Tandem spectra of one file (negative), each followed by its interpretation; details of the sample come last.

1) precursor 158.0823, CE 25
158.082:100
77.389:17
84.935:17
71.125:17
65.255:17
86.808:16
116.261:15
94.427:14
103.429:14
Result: Best ion formula, uncertain: C7H12NO3-. A better scan would help confirm this. Much of the strong signal is not assigned to this ion. RT = 1565 s

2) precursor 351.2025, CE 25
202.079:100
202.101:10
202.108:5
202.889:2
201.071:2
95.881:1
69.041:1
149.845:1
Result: Ranked ion formulas (unconfirmed): C17H27N4O4- (56% of fragment height). RT = 1571 s

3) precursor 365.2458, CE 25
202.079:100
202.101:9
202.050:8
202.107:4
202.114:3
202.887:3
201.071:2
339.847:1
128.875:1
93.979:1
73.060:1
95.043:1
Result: Ranked ion formulas (unconfirmed): C20H33N2O4- (7% of fragment height). RT = 1649 s

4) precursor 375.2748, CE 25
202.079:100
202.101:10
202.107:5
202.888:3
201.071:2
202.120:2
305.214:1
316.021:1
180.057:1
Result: Best ion formula, uncertain: C20H39O6-. RT = 1654 s

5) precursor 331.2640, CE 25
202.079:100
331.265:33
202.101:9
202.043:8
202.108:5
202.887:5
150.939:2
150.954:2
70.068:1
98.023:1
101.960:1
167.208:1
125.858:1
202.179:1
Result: Best ion formula, uncertain: C22H35O2-. Much of the strong signal is not assigned to this ion. RT = 1760 s

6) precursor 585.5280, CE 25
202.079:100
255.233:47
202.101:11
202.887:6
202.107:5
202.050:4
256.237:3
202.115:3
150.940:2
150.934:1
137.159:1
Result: Ranked ion formulas (unconfirmed): C36H73O3S- (50% of fragment height). RT = 1760 s

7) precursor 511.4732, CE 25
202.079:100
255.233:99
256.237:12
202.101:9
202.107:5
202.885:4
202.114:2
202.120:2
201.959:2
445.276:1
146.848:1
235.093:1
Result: The ion is C32H63O4-. RT = 1761 s

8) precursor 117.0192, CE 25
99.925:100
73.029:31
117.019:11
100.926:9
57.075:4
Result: Likely formula C4H6O4 ([M-H]-, ion C4H5O4-). The spectrum may be mixed. RT = 1956 s

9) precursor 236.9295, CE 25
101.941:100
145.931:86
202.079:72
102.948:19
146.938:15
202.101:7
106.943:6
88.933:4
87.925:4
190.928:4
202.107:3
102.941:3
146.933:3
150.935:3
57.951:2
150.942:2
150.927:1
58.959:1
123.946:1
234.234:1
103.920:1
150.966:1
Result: Likely inorganic or metal-containing ion. RT = 2207 s

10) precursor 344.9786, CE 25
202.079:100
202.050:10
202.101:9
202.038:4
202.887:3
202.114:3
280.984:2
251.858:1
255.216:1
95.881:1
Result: Ranked ion formulas (unconfirmed): C16H11BrClN2- (44% of fragment height). RT = 2289 s

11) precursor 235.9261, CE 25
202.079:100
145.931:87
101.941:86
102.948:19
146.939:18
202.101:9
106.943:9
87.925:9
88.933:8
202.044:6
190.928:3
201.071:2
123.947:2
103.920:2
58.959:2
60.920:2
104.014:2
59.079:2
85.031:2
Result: Likely inorganic or metal-containing ion. RT = 2316 s

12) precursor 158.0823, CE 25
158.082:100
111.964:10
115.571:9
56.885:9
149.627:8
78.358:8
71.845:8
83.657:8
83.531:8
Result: The ion is C7H12NO3-. A better scan would help confirm this. RT = 2344 s

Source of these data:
Organism or sample type: Homo sapiens
Acquired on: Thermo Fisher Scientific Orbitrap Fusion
Sample metadata: clinical group: maternal vitamin D deficient (25-D <20 ng/mL); extract: methanol; material: infant stool; sample source: Infant Stool MS Ionization; vitamin d status: Low
Project: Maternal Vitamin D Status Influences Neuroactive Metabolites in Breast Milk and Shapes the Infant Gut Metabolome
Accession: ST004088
